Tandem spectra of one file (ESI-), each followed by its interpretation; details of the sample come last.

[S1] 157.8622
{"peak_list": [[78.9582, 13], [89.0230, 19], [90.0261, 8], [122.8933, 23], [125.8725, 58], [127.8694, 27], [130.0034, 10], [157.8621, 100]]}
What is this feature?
Reads as inorganic or metal-containing ion. Retention 0.7 min. Energy setting: 40.

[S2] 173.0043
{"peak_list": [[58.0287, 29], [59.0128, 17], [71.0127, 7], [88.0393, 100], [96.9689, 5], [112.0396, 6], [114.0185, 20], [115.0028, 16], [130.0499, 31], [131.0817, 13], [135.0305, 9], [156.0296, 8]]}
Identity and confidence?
No confident match or formula. Retention 0.8 min. Energy setting: 40.

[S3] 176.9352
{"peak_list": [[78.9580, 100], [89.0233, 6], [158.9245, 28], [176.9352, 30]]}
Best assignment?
Precursor loses H2O to 158.9245, H3PO4 to 78.9580. Retention 0.6 min. Energy setting: 40.

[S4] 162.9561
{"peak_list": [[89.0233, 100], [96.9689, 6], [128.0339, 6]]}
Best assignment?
No annotation. The spectrum may be mixed. Retention 0.6 min. Energy setting: 40.

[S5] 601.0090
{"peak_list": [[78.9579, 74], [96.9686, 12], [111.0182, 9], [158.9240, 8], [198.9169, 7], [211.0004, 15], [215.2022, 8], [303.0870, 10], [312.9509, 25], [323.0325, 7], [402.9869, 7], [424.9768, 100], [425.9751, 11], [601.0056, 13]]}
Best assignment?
Likely Uridine 5'-diphosphoglucuronic acid, O=C(O)C1OC(OP(=O)(O)OP(=O)(O)OCC2OC(n3ccc(=O)[nH]c3=O)C(O)C2O)C(O)C(O)C1O or a close isomer (C15H22N2O18P2, [M+Na-2H]-). Likely class: Pyrimidine nucleotides. Another ion of the same compound would help confirm this. Retention 0.7 min. Energy setting: 40.
Peaks: 601.0056 C15H20N2NaO18P2- precursor; 111.0182 C4H3N2O2-; 96.9686 H2O4P-; 78.9579 O3P-

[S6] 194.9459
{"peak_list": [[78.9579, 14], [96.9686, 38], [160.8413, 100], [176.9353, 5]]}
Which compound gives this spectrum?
Reads as inorganic or metal-containing ion. Retention 0.6 min. Energy setting: 40.

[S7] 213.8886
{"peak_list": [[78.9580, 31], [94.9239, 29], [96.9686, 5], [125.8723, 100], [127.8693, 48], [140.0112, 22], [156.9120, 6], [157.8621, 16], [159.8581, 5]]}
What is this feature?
Reads as inorganic or metal-containing ion. Retention 0.6 min. Energy setting: 40.

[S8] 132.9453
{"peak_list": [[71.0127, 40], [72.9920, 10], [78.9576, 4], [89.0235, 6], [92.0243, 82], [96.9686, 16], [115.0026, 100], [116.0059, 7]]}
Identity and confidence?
No confident match or formula. The spectrum may be mixed. Retention 0.6 min. Energy setting: 40.

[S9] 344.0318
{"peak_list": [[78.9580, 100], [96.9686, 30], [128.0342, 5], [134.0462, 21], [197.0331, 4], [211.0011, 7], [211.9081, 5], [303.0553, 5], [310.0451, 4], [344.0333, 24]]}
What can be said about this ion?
Not annotated. Retention 0.7 min. Energy setting: 40.

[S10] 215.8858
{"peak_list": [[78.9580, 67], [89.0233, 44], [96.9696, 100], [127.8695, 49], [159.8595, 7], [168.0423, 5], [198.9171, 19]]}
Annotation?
Reads as inorganic or metal-containing ion. Retention 0.7 min. Energy setting: 40.

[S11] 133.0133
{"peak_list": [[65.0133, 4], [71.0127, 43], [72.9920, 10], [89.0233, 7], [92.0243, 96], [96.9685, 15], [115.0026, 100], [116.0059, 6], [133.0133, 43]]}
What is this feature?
[M-H]- of C4H6O5; a weak lead is Malic acid, O=C(O)CC(O)C(=O)O or something close to it. Retention 0.6 min. Energy setting: 40.
Peaks: 133.0133 C4H5O5- precursor; 115.0026 C4H3O4-; 89.0233 C3H5O3-; 72.9920 C2HO3-; 71.0127 C3H3O2-
Chance of each structure for C4H6O5 [M-H]-: Malic acid, O=C(O)CC(O)C(=O)O (0.23); 2,4,4-trihydroxybut-3-enoic acid, O=C(O)C(O)C=C(O)O (0.07); 2,3-dihydroxy-4-oxobutanoic acid, O=CC(O)C(O)C(=O)O (0.04); something else (0.66)

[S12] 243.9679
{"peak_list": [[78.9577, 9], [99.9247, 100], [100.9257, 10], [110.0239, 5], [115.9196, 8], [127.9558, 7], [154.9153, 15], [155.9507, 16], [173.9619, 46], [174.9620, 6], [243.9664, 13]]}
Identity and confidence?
Reads as inorganic or metal-containing ion. Retention 0.8 min. Energy setting: 40.

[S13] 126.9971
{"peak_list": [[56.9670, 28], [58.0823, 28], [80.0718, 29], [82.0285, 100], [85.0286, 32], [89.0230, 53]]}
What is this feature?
Ion formula probably C4H3N2OS-. Much of the strong signal is not assigned to this ion. Retention 0.6 min. Energy setting: 40.

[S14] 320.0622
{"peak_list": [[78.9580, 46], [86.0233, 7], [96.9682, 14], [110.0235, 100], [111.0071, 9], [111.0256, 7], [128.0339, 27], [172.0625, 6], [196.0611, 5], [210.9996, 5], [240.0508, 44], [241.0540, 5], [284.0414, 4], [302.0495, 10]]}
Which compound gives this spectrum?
Unassigned. Retention 0.6 min. Energy setting: 40.

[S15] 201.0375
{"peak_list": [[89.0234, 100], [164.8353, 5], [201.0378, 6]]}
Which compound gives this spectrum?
Ion formula probably C6H10NaO6-. Another ion of the same compound would help confirm this. Retention 0.7 min. Energy setting: 40.
Peaks: 201.0378 C6H10NaO6- precursor; 89.0234 C3H5O3-

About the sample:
Organism or sample type: Homo sapiens
Mass spectrometer: Thermo Orbitrap Exploris 120
Study design: Whole blood metabolomics of patients with maple syrup urine disease (BCKDHA mutation), patients after liver transplantation, and healthy controls. The design compares disease and post-transplant groups with healthy controls in positive and negative ion modes.
Sample: method: negative ion mode, C18; material: whole blood; chromatography: Reversed phase; ACQUITY UPLC BEH C18 (100 x 2.1mm,1.7um)
Data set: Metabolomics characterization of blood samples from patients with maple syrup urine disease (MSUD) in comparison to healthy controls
